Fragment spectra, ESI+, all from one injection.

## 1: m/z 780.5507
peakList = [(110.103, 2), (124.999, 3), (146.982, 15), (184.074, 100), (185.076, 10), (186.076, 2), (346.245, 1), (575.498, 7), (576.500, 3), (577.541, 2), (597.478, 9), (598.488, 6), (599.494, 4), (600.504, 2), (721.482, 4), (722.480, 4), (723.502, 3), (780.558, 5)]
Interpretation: Ion formula probably C42H80NNaO8P+. Class: Glycerophospholipids. Eluted at 453 s.
Peaks:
  146.982 = C2H5NaO4P+
  780.558 = precursor

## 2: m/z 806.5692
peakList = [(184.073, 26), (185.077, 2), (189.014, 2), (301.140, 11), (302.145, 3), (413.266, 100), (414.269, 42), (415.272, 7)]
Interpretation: Likely formula C46H80NO8P ([M+H]+, ion C46H81NO8P+). Class: Glycerophospholipids. Eluted at 488 s.
Peaks:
  184.073 = C5H15NO4P+
  301.140 = C11H26O7P+
  413.266 = C19H42O7P+

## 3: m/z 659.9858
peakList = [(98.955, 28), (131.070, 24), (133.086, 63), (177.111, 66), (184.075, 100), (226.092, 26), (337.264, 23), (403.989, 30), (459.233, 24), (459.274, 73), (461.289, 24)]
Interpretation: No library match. No confident formula. Low-mass fragments fit 133.086 C6H13O3+, 131.070 C6H11O3+. Eluted at 402 s.

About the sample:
Listed for the study as a whole: Alouatta sara, Amazona leucocephala, apteryx mantelli, Arapaima gigas
Acquired on: maXis
Method: positive ESI, C18, maXis qTOF
Material: gall bladder
Order: pelecaniformes
Extract: methanol (100%)
Title: BileAcid - AnimalExtracts 88 positive
Tags: bile acid, animal extract
